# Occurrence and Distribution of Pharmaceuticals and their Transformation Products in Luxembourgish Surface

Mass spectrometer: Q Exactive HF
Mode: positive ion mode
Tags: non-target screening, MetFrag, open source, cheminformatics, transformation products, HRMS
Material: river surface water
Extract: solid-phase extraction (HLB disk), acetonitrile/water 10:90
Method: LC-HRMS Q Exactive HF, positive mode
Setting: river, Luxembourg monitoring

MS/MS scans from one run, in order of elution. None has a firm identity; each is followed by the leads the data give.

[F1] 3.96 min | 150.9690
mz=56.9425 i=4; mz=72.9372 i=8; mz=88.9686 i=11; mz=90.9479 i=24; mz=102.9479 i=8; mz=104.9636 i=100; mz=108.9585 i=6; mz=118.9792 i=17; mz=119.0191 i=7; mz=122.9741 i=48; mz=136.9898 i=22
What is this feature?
Likely inorganic or metal-containing ion.

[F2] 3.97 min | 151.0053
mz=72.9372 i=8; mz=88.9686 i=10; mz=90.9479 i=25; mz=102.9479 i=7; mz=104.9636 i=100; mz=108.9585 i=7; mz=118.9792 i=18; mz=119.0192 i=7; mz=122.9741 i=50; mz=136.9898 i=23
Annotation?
Likely inorganic or metal-containing ion.

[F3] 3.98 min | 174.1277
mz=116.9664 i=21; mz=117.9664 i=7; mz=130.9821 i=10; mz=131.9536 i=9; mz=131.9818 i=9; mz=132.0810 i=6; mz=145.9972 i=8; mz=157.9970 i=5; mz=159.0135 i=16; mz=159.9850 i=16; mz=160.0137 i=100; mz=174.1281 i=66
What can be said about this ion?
Tentative composition C12H16N+. The call may need more than this one scan. Some main peaks are unassigned, so the spectrum may be mixed.

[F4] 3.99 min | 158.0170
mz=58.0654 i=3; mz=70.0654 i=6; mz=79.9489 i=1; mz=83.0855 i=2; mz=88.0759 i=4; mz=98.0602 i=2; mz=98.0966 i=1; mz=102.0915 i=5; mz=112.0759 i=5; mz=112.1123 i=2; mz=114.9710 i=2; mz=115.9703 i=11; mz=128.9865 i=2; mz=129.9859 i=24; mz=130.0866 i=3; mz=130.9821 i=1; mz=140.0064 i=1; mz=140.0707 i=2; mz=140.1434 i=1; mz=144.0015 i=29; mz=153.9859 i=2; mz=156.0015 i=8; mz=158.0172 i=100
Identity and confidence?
Likely metal adduct ion.

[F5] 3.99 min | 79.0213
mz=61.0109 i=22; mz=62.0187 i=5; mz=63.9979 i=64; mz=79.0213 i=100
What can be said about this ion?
Dimethyl sulfoxide, C[S+](C)[O-]; C2H6OS, [M+H]+. No standard was run.
Possible structures for C2H6OS [M+H]+ (probability): Dimethyl sulfoxide, C[S+](C)[O-] (0.90); other (0.10)
Peaks: 79.0213 C2H7OS+ (precursor); 61.0109 C2H5S+

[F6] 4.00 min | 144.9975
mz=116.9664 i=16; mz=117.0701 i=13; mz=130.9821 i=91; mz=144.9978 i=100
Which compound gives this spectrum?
Likely inorganic or metal-containing ion.

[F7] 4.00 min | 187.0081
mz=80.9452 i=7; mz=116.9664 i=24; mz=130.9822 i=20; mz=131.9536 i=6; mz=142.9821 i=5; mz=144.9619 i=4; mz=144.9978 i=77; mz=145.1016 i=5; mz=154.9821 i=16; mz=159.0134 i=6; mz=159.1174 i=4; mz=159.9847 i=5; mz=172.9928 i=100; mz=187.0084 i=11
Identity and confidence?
Precursor loses CH4O to 154.9821, C2H2O to 144.9978. No formula scored well. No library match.

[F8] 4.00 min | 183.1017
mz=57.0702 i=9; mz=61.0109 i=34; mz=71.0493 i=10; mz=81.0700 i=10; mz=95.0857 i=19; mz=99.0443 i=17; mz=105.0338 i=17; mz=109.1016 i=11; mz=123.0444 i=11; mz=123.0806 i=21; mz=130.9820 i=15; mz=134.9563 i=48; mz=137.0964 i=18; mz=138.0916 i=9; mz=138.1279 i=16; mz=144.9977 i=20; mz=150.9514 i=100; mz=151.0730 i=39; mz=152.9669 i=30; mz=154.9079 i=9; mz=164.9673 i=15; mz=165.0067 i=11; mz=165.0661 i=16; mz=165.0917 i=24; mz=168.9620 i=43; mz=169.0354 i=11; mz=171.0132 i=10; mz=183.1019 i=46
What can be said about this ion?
C10H15O3+; most likely C10H14O3 as [M+H]+. No structure assigned.
